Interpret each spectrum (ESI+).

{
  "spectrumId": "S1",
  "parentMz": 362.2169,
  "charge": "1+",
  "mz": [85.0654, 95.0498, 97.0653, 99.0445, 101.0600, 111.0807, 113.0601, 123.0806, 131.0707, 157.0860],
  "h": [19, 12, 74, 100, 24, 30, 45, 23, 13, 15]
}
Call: Likely formula C17H28O7 ([M+NH4]+, ion C17H32NO7+). It comes off at 9.4 min.
Assigned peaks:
  157.0860 = C8H13O3+
  131.0707 = C6H11O3+
  123.0806 = C8H11O+
  113.0601 = C6H9O2+
  111.0807 = C7H11O+
  101.0600 = C5H9O2+
  99.0445 = C5H7O2+
  97.0653 = C6H9O+
  95.0498 = C6H7O+
  85.0654 = C5H9O+

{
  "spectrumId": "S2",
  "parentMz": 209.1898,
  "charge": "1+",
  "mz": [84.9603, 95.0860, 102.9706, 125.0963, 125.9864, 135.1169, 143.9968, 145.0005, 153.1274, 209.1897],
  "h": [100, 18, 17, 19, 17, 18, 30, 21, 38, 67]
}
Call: The ion is C14H25O+. It comes off at 9.5 min.

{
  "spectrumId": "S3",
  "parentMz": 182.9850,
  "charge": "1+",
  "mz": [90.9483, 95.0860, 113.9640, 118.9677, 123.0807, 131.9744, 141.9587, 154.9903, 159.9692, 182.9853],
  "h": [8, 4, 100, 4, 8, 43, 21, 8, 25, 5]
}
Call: Likely inorganic or metal-containing ion. It comes off at 9.5 min.

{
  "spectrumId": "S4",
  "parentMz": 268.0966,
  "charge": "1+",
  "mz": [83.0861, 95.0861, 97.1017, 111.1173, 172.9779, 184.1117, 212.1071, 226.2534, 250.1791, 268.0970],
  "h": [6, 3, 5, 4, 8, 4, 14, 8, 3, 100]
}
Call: Best ion formula, uncertain: C16H14NO3+. This spectrum alone may not be enough to confirm it. It comes off at 9.6 min.

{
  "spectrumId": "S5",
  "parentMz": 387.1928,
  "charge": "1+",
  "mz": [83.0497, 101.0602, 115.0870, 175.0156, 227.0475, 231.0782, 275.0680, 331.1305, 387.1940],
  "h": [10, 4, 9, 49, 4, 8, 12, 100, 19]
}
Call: Best ion formula, uncertain: C21H27N2O5+. A better scan would help confirm this. It comes off at 9.6 min.
Assigned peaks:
  387.1940 = precursor
  331.1305 = C17H19N2O5+ (C4H8 lost)
  275.0680 = C13H11N2O5+ (C8H16 lost)
  115.0870 = C5H11N2O+
  101.0602 = C5H9O2+
  83.0497 = C5H7O+

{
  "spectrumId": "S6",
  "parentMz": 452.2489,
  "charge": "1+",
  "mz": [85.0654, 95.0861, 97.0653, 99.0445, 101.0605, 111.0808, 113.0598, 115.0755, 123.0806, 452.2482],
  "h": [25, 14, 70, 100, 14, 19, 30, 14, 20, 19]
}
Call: Likely formula C20H34O10 ([M+NH4]+, ion C20H38NO10+). It comes off at 9.7 min.
Assigned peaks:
  452.2482 = precursor
  123.0806 = C8H11O+
  115.0755 = C6H11O2+
  113.0598 = C6H9O2+
  111.0808 = C7H11O+
  101.0605 = C5H9O2+
  99.0445 = C5H7O2+
  97.0653 = C6H9O+
  95.0861 = C7H11+
  85.0654 = C5H9O+

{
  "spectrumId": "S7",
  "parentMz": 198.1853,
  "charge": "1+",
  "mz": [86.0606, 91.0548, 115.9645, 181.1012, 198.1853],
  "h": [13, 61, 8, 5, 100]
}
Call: Likely formula C12H23NO ([M+H]+, ion C12H24NO+). A better scan would help confirm this. It comes off at 9.7 min.
Assigned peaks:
  198.1853 = precursor
  91.0548 = C7H7+ (C5H17NO lost)
  86.0606 = C4H8NO+ (C8H16 lost)

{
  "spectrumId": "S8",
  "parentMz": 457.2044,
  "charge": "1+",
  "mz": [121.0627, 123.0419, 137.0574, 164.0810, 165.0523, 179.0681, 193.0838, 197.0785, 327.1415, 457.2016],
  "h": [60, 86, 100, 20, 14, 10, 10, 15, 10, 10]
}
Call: Likely formula C20H34O10 ([M+Na]+, ion C20H34NaO10+). It comes off at 9.7 min.
Assigned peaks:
  457.2016 = precursor
  327.1415 = C14H24NaO7+ (C6H10O3 lost)
  197.0785 = C8H14NaO4+
  193.0838 = C9H14NaO3+
  179.0681 = C8H12NaO3+
  165.0523 = C7H10NaO3+
  137.0574 = C6H10NaO2+
  123.0419 = C5H8NaO2+
  121.0627 = C6H10NaO+

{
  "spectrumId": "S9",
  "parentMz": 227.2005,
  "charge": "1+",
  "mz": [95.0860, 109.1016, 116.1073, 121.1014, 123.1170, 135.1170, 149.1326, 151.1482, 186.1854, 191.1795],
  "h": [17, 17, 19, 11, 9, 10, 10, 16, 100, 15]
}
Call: Likely formula C14H26O2 ([M+H]+, ion C14H27O2+). Some main peaks are unassigned, so the spectrum may be mixed. It comes off at 9.7 min.

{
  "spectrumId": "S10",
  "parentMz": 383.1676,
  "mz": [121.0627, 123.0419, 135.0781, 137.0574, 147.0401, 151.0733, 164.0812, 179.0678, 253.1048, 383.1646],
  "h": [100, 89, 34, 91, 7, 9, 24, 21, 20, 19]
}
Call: Likely formula C17H28O8 ([M+Na]+, ion C17H28NaO8+). It comes off at 9.8 min.
Assigned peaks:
  383.1646 = precursor
  253.1048 = C11H18NaO5+ (C6H10O3 lost)
  179.0678 = C8H12NaO3+
  151.0733 = C7H12NaO2+
  137.0574 = C6H10NaO2+
  135.0781 = C7H12NaO+
  123.0419 = C5H8NaO2+
  121.0627 = C6H10NaO+

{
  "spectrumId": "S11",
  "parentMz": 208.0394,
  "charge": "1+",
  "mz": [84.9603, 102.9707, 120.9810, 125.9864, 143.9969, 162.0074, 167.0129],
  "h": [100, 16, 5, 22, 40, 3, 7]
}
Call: Likely calcium adduct ion: CaC7H10N3O2+. It comes off at 9.8 min.

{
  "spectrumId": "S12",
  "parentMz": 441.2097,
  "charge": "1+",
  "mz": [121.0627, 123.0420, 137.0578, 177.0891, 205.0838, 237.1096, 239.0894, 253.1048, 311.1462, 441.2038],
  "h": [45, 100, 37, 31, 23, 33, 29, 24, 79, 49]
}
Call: Best ion formula, uncertain: C20H34NaO9+. It comes off at 9.9 min.
Assigned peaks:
  253.1048 = C11H18NaO5+ (C9H16O4 lost)
  239.0894 = C10H16NaO5+
  237.1096 = C11H18NaO4+
  205.0838 = C10H14NaO3+
  177.0891 = C9H14NaO2+
  137.0578 = C6H10NaO2+
  123.0420 = C5H8NaO2+
  121.0627 = C6H10NaO+

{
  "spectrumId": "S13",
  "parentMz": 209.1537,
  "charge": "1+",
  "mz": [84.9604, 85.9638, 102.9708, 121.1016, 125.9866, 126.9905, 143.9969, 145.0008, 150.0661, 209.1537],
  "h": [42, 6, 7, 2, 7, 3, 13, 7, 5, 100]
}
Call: Best ion formula, uncertain: C13H21O2+. This spectrum alone may not be enough to confirm it. It comes off at 9.9 min.

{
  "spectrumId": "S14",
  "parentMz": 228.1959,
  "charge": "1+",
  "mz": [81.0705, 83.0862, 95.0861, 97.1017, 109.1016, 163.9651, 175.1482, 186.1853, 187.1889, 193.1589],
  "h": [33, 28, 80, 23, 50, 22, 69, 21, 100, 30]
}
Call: The ion is C13H26NO2+. It comes off at 9.9 min.
Assigned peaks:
  193.1589 = C13H21O+ (H2O + NH3 lost)
  186.1853 = C11H24NO+ (C2H2O lost)
  175.1482 = C13H19+ (2 H2O + NH3 lost)
  109.1016 = C8H13+ (C5H13NO2 lost)
  97.1017 = C7H13+ (C6H13NO2 lost)
  95.0861 = C7H11+ (C6H15NO2 lost)
  83.0862 = C6H11+ (C7H15NO2 lost)
  81.0705 = C6H9+ (C7H17NO2 lost)

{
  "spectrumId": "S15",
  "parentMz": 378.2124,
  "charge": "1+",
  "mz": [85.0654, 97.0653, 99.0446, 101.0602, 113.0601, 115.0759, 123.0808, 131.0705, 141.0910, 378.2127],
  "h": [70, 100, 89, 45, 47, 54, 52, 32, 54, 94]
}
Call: Likely formula C17H28O8 ([M+NH4]+, ion C17H32NO8+). It comes off at 9.9 min.
Ranked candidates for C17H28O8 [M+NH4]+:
  C(OCC(COCC1CO1)(COCC1CO1)COCC1CO1)C1CO1: 22%
  something else: 78%
Assigned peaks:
  378.2127 = precursor
  141.0910 = C8H13O2+
  131.0705 = C6H11O3+
  123.0808 = C8H11O+
  115.0759 = C6H11O2+
  113.0601 = C6H9O2+
  101.0602 = C5H9O2+
  99.0446 = C5H7O2+
  97.0653 = C6H9O+
  85.0654 = C5H9O+

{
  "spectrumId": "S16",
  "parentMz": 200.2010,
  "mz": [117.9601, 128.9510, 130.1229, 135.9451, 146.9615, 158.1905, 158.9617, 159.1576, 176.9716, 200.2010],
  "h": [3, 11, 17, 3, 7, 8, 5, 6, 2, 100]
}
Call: Likely formula C12H25NO ([M+H]+, ion C12H26NO+). It comes off at 9.9 min.

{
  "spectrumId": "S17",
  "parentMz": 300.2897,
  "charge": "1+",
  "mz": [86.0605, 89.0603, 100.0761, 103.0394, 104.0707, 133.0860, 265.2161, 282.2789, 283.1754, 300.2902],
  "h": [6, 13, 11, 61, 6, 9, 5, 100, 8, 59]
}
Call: Likely formula C18H37NO2 ([M+H]+, ion C18H38NO2+). It comes off at 10.0 min.

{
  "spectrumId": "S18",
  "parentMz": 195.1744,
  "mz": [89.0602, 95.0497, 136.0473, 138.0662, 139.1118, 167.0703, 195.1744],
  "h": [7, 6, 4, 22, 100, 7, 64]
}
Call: Likely formula C13H22O ([M+H]+, ion C13H23O+). It comes off at 10.2 min.
Assigned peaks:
  195.1744 = precursor
  139.1118 = C9H15O+ (C4H8 lost)
  95.0497 = C6H7O+ (C7H16 lost)

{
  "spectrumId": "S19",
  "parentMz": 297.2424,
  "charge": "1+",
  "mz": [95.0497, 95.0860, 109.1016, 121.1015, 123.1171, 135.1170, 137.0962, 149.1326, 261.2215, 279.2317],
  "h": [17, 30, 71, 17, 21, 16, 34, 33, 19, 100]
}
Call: Likely formula C18H32O3 ([M+H]+, ion C18H33O3+). It comes off at 10.2 min.
Assigned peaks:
  261.2215 = C18H29O+ (2 H2O lost)
  149.1326 = C11H17+ (C7H16O3 lost)
  137.0962 = C9H13O+ (C9H20O2 lost)
  135.1170 = C10H15+ (C8H18O3 lost)
  123.1171 = C9H15+ (C9H18O3 lost)
  121.1015 = C9H13+ (C9H20O3 lost)
  109.1016 = C8H13+ (C10H20O3 lost)
  95.0860 = C7H11+
  95.0497 = C6H7O+

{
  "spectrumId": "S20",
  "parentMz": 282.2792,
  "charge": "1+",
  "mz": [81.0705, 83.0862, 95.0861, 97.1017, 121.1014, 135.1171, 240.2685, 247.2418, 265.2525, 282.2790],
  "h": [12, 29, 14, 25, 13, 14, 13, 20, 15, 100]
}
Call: A weak lead: FA 18:1 amide, C18H35NO, [M+H]+. It comes off at 10.3 min.
Assigned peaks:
  282.2790 = precursor
  265.2525 = C18H33O+ (NH3 lost)
  240.2685 = C16H34N+ (C2H2O lost)
  135.1171 = C10H15+ (C8H21NO lost)
  121.1014 = C9H13+ (C9H23NO lost)
  97.1017 = C7H13+ (C11H23NO lost)
  95.0861 = C7H11+ (C11H25NO lost)
  83.0862 = C6H11+ (C12H25NO lost)
  81.0705 = C6H9+

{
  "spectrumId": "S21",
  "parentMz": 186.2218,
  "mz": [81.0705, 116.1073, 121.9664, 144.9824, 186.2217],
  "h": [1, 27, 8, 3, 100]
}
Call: Best ion formula, uncertain: C12H28N+. It comes off at 10.3 min.

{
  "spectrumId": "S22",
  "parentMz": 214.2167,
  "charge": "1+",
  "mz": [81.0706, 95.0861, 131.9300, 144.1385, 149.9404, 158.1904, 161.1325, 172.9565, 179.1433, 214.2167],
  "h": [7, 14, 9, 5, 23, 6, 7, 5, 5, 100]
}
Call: Best ion formula, uncertain: C13H28NO+. It comes off at 10.3 min.

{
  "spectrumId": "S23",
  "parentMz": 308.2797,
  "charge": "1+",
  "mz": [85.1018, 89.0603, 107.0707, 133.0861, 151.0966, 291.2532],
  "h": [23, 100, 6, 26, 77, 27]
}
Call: Tentatively 2-[2-(2-decoxyethoxy)ethoxy]ethanol, CCCCCCCCCCOCCOCCOCCO or a related isomer (C16H34O4, [M+NH4]+). Class: Organooxygen compounds. It comes off at 10.4 min.
Ranked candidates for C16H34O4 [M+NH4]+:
  2-[2-(2-decoxyethoxy)ethoxy]ethanol, CCCCCCCCCCOCCOCCOCCO: 56%
  2-[2-[2-(8-methylnonoxy)ethoxy]ethoxy]ethanol, CC(C)CCCCCCCOCCOCCOCCO: 11%
  something else: 33%
Assigned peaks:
  291.2532 = C16H35O4+ (NH3 lost)
  151.0966 = C6H15O4+ (C10H23N lost)
  107.0707 = C4H11O3+
  85.1018 = C6H13+

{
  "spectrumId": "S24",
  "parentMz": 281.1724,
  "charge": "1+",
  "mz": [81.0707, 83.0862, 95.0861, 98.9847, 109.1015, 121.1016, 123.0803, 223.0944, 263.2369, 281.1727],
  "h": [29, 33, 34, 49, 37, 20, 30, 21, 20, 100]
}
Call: Likely formula C14H26O4 ([M+Na]+, ion C14H26NaO4+). It comes off at 10.4 min.
Assigned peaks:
  281.1727 = precursor
  223.0944 = C10H16NaO4+ (C4H10 lost)
  123.0803 = C8H11O+ (C6H15NaO3 lost)
  121.1016 = C9H13+ (C5H13NaO4 lost)
  109.1015 = C8H13+ (C6H13NaO4 lost)
  95.0861 = C7H11+ (C7H15NaO4 lost)
  83.0862 = C6H11+ (C8H15NaO4 lost)
  81.0707 = C6H9+

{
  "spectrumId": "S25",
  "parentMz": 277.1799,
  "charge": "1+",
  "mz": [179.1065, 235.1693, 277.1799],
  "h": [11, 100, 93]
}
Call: Likely formula C17H24O3 ([M+H]+, ion C17H25O3+). It comes off at 10.4 min.
Ranked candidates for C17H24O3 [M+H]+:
  (3,6-ditert-butyl-2-formylphenyl) acetate, CC(=O)Oc1c(C(C)(C)C)ccc(C(C)(C)C)c1C=O: 9%
  (2,6-ditert-butyl-4-formylphenyl) acetate, CC(=O)Oc1c(C(C)(C)C)cc(C=O)cc1C(C)(C)C: 4%
  CC(=O)OC=C1C=C(C(C)(C)C)C(=O)C(C(C)(C)C)=C1: 3%
  something else: 84%
Assigned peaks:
  277.1799 = precursor
  235.1693 = C15H23O2+ (C2H2O lost)
  179.1065 = C11H15O2+ (C6H10O lost)

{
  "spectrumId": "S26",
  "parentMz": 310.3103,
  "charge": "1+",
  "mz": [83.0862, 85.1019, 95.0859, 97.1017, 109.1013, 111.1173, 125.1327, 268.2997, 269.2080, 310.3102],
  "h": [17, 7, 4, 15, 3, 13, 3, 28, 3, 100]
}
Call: The ion is C20H40NO+. It comes off at 10.5 min.
Ranked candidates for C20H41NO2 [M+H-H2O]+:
  CCCCCCCCCCCCCCCCCC(O)CC(N)=O (in silico): 6%
  something else: 94%
Assigned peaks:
  310.3102 = precursor
  125.1327 = C9H17+ (C11H23NO lost)
  111.1173 = C8H15+ (C12H25NO lost)
  109.1013 = C8H13+
  97.1017 = C7H13+
  95.0859 = C7H11+
  85.1019 = C6H13+
  83.0862 = C6H11+

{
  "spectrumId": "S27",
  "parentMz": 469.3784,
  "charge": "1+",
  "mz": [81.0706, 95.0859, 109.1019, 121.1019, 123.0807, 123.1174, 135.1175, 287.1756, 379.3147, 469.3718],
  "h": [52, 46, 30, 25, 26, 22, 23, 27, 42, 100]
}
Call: Fragments with one fitting formula: 135.1175 C10H15+, 123.1174 C9H15+, 123.0807 C8H11O+, 121.1019 C9H13+, 109.1019 C8H13+, 95.0859 C7H11+, 81.0706 C6H9+. It comes off at 10.6 min.

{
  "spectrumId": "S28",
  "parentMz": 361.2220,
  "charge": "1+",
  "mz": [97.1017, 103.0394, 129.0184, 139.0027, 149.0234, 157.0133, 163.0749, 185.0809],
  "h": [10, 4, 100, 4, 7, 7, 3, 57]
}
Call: [M+H]+ of C18H32O7, probably Tributyl citrate, CCCCOC(=O)CC(O)(CC(=O)OCCCC)C(=O)OCCCC. Class: Carboxylic acids and derivatives. It comes off at 10.6 min.
Ranked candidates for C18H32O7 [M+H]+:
  Tributyl citrate, CCCCOC(=O)CC(O)(CC(=O)OCCCC)C(=O)OCCCC: 80%
  tris(2-methylpropyl) 2-hydroxypropane-1,2,3-tricarboxylate, CC(C)COC(=O)CC(O)(CC(=O)OCC(C)C)C(=O)OCC(C)C: 5%
  something else: 15%
Assigned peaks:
  185.0809 = C9H13O4+ (C9H20O3 lost)
  157.0133 = C6H5O5+
  149.0234 = C8H5O3+
  129.0184 = C5H5O4+
  97.1017 = C7H13+

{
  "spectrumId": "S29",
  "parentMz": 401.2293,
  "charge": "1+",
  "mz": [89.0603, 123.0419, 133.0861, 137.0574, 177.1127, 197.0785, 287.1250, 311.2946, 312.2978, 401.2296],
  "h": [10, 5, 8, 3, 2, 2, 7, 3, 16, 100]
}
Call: Fragments with one fitting formula: 133.0861 C6H13O3+, 89.0603 C4H9O2+. Often a marker: 133.0861 (polyethylene glycol unit), 89.0603 (polyethylene glycol unit); isomers are possible. It comes off at 10.6 min.

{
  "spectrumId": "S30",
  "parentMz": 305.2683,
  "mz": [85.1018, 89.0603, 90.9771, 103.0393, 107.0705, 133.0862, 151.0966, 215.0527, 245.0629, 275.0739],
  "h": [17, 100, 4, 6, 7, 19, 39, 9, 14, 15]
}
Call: Tentatively 2-[2-(2-undecoxyethoxy)ethoxy]ethanol, CCCCCCCCCCCOCCOCCOCCO or a related isomer (C17H36O4, [M+H]+). It comes off at 10.7 min.
Ranked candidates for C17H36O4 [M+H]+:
  2-[2-(2-undecoxyethoxy)ethoxy]ethanol, CCCCCCCCCCCOCCOCCOCCO: 69%
  2-[2-[2-(8-methyldecoxy)ethoxy]ethoxy]ethanol, CCC(C)CCCCCCCOCCOCCOCCO: 3%
  something else: 28%
Assigned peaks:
  151.0966 = C6H15O4+ (C11H22 lost)
  107.0705 = C4H11O3+ (C13H26O lost)
  103.0393 = C4H7O3+
  85.1018 = C6H13+

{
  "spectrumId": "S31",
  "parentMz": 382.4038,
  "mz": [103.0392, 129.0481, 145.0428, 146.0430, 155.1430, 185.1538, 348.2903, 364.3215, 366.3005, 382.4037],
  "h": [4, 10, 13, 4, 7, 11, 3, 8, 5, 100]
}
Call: Fragments with one fitting formula: 103.0392 C4H7O3+. It comes off at 10.8 min.

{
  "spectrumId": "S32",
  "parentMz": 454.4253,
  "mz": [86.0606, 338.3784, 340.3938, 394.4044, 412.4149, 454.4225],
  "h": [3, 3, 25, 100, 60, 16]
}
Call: Likely formula C28H55NO3 ([M+H]+, ion C28H56NO3+). It comes off at 10.8 min.
Assigned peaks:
  454.4225 = precursor
  394.4044 = C26H52NO+ (C2H4O2 lost)

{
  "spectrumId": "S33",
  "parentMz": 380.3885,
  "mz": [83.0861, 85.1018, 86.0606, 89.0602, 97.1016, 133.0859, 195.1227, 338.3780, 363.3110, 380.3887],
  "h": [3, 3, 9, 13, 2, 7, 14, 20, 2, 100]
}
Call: Likely formula C25H49NO ([M+H]+, ion C25H50NO+). It comes off at 10.8 min.

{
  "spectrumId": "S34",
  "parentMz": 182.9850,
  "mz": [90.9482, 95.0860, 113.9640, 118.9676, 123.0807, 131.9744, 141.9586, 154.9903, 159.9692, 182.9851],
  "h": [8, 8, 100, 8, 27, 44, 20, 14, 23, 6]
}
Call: Likely inorganic or metal-containing ion. It comes off at 10.8 min.

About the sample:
Acquired on: Q Exactive
Run type: blank
Method: Q Exactive, positive mode, top5 DDA
Title: Pseudonitzschia Cell Extracts 191228
